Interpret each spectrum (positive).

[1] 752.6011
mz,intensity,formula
277.217,5,C18H29O2+
309.278,100,C20H37O2+
310.281,24,
499.372,5,
637.476,5,
752.602,6,C44H82NO8+ precursor
Annotation: Ion C44H82NO8+, likely [M+NH4]+ of C44H78O8; structure open. RT 628 s.
Chance of each structure for C44H78O8 [M+NH4]+: CCCCCCCCC=CCCCCCCCC(=O)OCCOCCOCCOCCOCCOCCOc1ccc(CCCCCCCC)cc1 (in silico), p=0.20; other, p=0.80

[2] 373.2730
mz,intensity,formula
133.100,16,
145.100,45,C11H13+
147.116,27,C11H15+
149.132,17,C11H17+
159.116,17,C12H15+
161.131,18,C12H17+
199.147,20,C15H19+
201.162,16,C15H21+
213.163,13,C16H21+
309.257,38,C23H33+ loss of CH2O2 + H2O
355.259,15,
357.145,100,
357.276,21,
358.147,24,
Annotation: Composition C24H37O3+; not identified further. Likely class: Steroids and steroid derivatives. RT 336 s.

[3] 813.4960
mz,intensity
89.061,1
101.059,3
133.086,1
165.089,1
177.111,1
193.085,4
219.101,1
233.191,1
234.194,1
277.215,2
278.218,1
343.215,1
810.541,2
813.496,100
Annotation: Small ions: 133.086 C6H13O3+, 101.059 C5H9O2+. No formula scored well. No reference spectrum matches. RT 438 s.

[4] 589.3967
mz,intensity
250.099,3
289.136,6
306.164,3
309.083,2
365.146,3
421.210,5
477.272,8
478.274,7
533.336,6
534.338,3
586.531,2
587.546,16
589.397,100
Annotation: Ion C33H57N4OS2+, likely [M+H]+ of C33H56N4OS2; structure open. RT 644 s.

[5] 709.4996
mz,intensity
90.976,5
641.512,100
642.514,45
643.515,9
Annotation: Ion formula probably C42H70NaO7+. This ion alone may not settle the call. RT 663 s.

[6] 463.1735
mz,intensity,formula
89.059,7,C4H9O2+
109.044,100,C7H6F+ fluorobenzyl
110.047,8,
133.085,11,C6H13O3+
144.076,11,C5H10N3O2+
177.113,5,C9H13N4+
361.130,8,C17H18FN4O4+
421.163,6,
463.174,4,C20H24FN6O6+ precursor
Annotation: [M+H]+ of C20H23FN6O6, probably CC(=O)NNC(=O)C(=O)NC(C)(C)c1nc(C(=O)NCc2ccc(F)cc2)c(O)c(=O)n1C. RT 254 s.
Chance of each structure for C20H23FN6O6 [M+H]+: CC(=O)NNC(=O)C(=O)NC(C)(C)c1nc(C(=O)NCc2ccc(F)cc2)c(O)c(=O)n1C, p=0.76; other, p=0.24

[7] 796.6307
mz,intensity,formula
277.216,7,C18H29O2+
309.279,100,C20H37O2+
310.281,20,
796.626,14,C46H86NO9+ precursor
Annotation: Ion C46H86NO9+, likely [M+NH4]+ of C46H82O9; structure open. RT 625 s.
Chance of each structure for C46H82O9 [M+NH4]+: CCCCCCCCC=CCCCCCCCC(=O)OCCOCCOCCOCCOCCOCCOCCOc1ccc(CCCCCCCC)cc1 (in silico), p=0.22; other, p=0.78

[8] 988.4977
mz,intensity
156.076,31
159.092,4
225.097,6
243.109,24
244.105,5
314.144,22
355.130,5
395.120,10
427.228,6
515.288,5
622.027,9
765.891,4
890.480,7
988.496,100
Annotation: Small ions: 156.076 C6H10N3O2+. No formula scored well. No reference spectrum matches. RT 288 s.

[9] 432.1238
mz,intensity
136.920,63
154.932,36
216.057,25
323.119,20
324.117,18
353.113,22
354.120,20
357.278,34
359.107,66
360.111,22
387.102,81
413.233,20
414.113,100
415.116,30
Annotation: Mass differences fit H2O to 414.113, CH3NO to 387.102. No formula scored well. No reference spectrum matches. RT 360 s.

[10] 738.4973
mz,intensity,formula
89.059,71,C4H9O2+
131.072,28,C9H9N+•
133.085,100,C6H13O3+
143.069,42,C7H11O3+
146.093,26,
177.109,73,
219.171,41,
221.136,27,C10H21O5+
263.199,92,C17H27O2+
277.219,44,
311.128,28,C19H19O4+
537.337,33,
721.469,26,C37H69O13+ loss of NH3
738.496,49,C37H72NO13+ precursor
Annotation: Ion formula probably C37H72NO13+. RT 390 s.

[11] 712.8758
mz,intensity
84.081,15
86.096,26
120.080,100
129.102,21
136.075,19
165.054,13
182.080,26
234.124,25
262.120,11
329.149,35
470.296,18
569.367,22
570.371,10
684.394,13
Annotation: Small ions: 136.075 C8H10NO+, 120.080 C8H10N+, 86.096 C5H12N+, 84.081 C5H10N+. No formula scored well. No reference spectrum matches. RT 223 s.

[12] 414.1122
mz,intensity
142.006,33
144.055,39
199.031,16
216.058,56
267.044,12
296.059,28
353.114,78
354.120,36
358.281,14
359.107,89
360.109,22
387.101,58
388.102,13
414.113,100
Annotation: Mass differences fit HCN to 387.101. Small ions: 144.055 C8H6N3+. No formula scored well. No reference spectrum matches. RT 357 s.

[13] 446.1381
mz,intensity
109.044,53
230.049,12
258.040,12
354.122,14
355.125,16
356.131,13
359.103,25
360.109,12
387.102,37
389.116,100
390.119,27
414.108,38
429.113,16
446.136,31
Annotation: No formula scored well. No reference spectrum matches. RT 340 s.

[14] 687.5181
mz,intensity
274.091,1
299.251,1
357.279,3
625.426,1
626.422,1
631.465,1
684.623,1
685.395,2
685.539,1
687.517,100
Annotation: Ion formula probably C42H71O7+. RT 577 s.

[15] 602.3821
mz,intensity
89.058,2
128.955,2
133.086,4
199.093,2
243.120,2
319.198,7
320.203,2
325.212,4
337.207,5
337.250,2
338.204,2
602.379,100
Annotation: Small ions: 133.086 C6H13O3+, 89.058 C4H9O2+. No formula scored well. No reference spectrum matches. RT 483 s.

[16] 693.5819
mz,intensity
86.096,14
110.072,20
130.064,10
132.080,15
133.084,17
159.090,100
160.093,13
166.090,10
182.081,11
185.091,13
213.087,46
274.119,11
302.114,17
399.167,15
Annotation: Small ions: 159.090 C10H11N2+, 132.080 C9H10N+, 130.064 C9H8N+, 86.096 C5H12N+. No formula scored well. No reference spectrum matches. RT 253 s.

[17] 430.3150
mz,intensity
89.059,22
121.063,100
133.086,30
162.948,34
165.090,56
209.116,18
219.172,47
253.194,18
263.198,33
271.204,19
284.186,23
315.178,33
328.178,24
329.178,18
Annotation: Ion formula probably C23H44NO6+. Much of the strong signal is not assigned to this ion. RT 382 s.

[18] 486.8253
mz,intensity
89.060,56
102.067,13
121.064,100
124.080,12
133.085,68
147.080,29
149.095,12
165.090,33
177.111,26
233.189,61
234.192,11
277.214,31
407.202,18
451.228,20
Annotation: Small ions: 89.060 C4H9O2+. No formula scored well. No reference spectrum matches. RT 393 s.

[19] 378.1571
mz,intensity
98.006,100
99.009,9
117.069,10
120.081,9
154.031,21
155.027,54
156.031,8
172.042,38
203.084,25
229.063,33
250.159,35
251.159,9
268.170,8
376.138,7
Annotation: Small ions: 120.081 C8H10N+, 117.069 C9H9+. No formula scored well. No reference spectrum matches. RT 295 s.

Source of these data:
Sample origin: Homo sapiens
Mass spectrometer: maXis
Preparation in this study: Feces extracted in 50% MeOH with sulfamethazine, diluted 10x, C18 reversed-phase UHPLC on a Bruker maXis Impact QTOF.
Sample metadata: material: feces; extract: 50% methanol; treatment: with buffer; clinical group: HIV infection with opioid and methamphetamine addiction; method: C18 RP-UHPLC, Bruker maXis Impact
Study: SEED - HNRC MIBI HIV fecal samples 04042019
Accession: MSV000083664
